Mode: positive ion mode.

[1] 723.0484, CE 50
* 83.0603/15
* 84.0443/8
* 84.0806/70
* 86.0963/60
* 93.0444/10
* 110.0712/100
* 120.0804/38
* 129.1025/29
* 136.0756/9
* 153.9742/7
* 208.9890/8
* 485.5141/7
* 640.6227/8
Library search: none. No formula scored well. Fragments with one fitting formula: 136.0756 C8H10NO+, 129.1025 C6H13N2O+, 120.0804 C8H10N+, 110.0712 C5H8N3+, 93.0444 C5H5N2+, 86.0963 C5H12N+, 84.0806 C5H10N+, 84.0443 C4H6NO+, 83.0603 C4H7N2+. The spectrum may be mixed. RT = 16.2 min

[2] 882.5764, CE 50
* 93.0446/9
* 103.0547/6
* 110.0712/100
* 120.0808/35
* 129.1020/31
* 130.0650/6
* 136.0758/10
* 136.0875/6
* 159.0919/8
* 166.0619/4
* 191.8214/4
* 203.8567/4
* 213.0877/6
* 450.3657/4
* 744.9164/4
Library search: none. No formula scored well. Fragments with one fitting formula: 159.0919 C10H11N2+, 136.0758 C8H10NO+, 130.0650 C9H8N+, 129.1020 C6H13N2O+, 120.0808 C8H10N+, 110.0712 C5H8N3+, 93.0446 C5H5N2+. RT = 16.3 min

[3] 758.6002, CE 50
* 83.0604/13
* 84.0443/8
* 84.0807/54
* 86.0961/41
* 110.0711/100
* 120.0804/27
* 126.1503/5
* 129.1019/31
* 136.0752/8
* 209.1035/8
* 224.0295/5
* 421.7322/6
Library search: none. No formula scored well. Fragments with one fitting formula: 136.0752 C8H10NO+, 129.1019 C6H13N2O+, 120.0804 C8H10N+, 110.0711 C5H8N3+, 86.0961 C5H12N+, 84.0807 C5H10N+, 84.0443 C4H6NO+, 83.0604 C4H7N2+. The spectrum may be mixed. RT = 16.3 min

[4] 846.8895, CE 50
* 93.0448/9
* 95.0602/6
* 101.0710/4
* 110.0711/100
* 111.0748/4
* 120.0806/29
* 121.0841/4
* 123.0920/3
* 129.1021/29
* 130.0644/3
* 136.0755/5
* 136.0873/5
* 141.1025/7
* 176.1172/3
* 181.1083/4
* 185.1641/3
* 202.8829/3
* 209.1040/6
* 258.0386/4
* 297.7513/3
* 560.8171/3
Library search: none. No formula scored well. Fragments with one fitting formula: 141.1025 C7H13N2O+, 136.0755 C8H10NO+, 129.1021 C6H13N2O+, 120.0806 C8H10N+, 110.0711 C5H8N3+, 95.0602 C5H7N2+, 93.0448 C5H5N2+. The spectrum may be mixed. RT = 16.3 min

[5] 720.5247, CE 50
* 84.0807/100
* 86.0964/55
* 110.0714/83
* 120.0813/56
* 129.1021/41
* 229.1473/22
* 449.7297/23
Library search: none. No formula scored well. Fragments with one fitting formula: 129.1021 C6H13N2O+, 110.0714 C5H8N3+, 86.0964 C5H12N+, 84.0807 C5H10N+. RT = 16.4 min

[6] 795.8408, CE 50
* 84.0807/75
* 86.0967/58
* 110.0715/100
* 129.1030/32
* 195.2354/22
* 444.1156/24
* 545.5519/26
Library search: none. No formula scored well. Fragments with one fitting formula: 110.0715 C5H8N3+, 86.0967 C5H12N+, 84.0807 C5H10N+. The spectrum may be mixed. RT = 16.4 min

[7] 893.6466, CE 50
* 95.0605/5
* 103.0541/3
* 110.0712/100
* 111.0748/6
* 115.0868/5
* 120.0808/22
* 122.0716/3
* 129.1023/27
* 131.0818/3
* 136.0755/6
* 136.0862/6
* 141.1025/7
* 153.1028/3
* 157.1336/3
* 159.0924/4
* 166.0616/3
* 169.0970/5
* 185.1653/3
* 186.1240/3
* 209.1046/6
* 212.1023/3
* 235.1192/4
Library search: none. No formula scored well. Fragments with one fitting formula: 169.0970 C8H13N2O2+, 141.1025 C7H13N2O+, 136.0755 C8H10NO+, 129.1023 C6H13N2O+, 120.0808 C8H10N+, 110.0712 C5H8N3+. The spectrum may be mixed. RT = 16.5 min

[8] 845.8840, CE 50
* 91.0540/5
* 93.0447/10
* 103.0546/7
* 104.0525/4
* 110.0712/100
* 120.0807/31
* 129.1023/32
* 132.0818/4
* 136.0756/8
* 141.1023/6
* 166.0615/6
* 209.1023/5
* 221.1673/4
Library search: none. No formula scored well. Fragments with one fitting formula: 141.1023 C7H13N2O+, 136.0756 C8H10NO+, 129.1023 C6H13N2O+, 120.0807 C8H10N+, 110.0712 C5H8N3+, 93.0447 C5H5N2+, 91.0540 C7H7+. The spectrum may be mixed. RT = 16.6 min

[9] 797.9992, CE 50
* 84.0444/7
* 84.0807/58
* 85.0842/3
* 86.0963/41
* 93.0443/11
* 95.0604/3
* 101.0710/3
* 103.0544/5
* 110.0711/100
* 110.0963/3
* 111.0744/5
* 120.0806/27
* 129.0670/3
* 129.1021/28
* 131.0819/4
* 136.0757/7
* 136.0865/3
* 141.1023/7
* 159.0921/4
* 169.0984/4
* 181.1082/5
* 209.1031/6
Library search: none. No formula scored well. Fragments with one fitting formula: 141.1023 C7H13N2O+, 136.0757 C8H10NO+, 129.1021 C6H13N2O+, 120.0806 C8H10N+, 110.0711 C5H8N3+, 93.0443 C5H5N2+, 86.0963 C5H12N+, 84.0807 C5H10N+, 84.0444 C4H6NO+. The spectrum may be mixed. RT = 16.6 min

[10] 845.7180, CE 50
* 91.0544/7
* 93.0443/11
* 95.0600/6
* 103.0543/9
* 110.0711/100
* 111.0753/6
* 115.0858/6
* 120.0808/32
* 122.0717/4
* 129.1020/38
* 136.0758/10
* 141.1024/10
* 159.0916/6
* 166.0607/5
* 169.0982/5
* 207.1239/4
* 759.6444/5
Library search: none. No formula scored well. Fragments with one fitting formula: 159.0916 C10H11N2+, 141.1024 C7H13N2O+, 136.0758 C8H10NO+, 129.1020 C6H13N2O+, 120.0808 C8H10N+, 110.0711 C5H8N3+, 103.0543 C8H7+, 95.0600 C5H7N2+, 93.0443 C5H5N2+, 91.0544 C7H7+. The spectrum may be mixed. RT = 16.6 min

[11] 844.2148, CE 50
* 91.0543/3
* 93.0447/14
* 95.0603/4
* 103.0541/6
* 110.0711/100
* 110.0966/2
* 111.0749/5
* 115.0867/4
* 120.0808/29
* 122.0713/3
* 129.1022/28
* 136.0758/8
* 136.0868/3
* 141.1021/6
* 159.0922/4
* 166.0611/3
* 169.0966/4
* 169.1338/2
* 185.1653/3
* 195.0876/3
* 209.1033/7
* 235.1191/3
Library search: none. No formula scored well. Fragments with one fitting formula: 141.1021 C7H13N2O+, 136.0758 C8H10NO+, 129.1022 C6H13N2O+, 120.0808 C8H10N+, 110.0711 C5H8N3+, 103.0541 C8H7+, 93.0447 C5H5N2+. The spectrum may be mixed. RT = 16.6 min

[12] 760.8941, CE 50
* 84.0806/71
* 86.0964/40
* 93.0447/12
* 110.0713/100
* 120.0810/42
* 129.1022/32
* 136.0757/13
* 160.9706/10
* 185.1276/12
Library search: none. No formula scored well. Fragments with one fitting formula: 136.0757 C8H10NO+, 129.1022 C6H13N2O+, 120.0810 C8H10N+, 110.0713 C5H8N3+, 93.0447 C5H5N2+, 86.0964 C5H12N+, 84.0806 C5H10N+. RT = 16.6 min

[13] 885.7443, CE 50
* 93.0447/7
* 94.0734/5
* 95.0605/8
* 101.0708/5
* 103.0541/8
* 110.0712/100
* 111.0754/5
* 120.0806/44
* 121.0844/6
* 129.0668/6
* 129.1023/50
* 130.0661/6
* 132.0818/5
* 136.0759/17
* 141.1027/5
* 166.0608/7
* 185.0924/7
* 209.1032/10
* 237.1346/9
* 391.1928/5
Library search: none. No formula scored well. Fragments with one fitting formula: 136.0759 C8H10NO+, 129.1023 C6H13N2O+, 120.0806 C8H10N+, 110.0712 C5H8N3+, 103.0541 C8H7+, 95.0605 C5H7N2+, 93.0447 C5H5N2+. The spectrum may be mixed. RT = 16.6 min

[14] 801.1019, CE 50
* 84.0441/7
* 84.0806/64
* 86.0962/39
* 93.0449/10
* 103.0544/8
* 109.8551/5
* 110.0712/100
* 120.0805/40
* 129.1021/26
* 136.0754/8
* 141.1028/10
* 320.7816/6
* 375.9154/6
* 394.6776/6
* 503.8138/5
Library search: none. No formula scored well. Fragments with one fitting formula: 136.0754 C8H10NO+, 129.1021 C6H13N2O+, 120.0805 C8H10N+, 110.0712 C5H8N3+, 103.0544 C8H7+, 93.0449 C5H5N2+, 86.0962 C5H12N+, 84.0806 C5H10N+, 84.0441 C4H6NO+. The spectrum may be mixed. RT = 16.6 min

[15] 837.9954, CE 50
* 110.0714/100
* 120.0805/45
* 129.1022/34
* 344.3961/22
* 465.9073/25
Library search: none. No formula scored well. Fragments with one fitting formula: 129.1022 C6H13N2O+, 120.0805 C8H10N+, 110.0714 C5H8N3+. The spectrum may be mixed. RT = 16.6 min

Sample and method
Organism: Homo sapiens (uninfected)
Acquired on: Thermo Orbitrap Exploris 240
Sample: health: uninfected; time: 12 h; dose: 41 µM; material: red blood cells; chromatography: HILIC; Atlantis Premier BEH Z-HILIC (100 x 2.1mm, 1.7um)
Title: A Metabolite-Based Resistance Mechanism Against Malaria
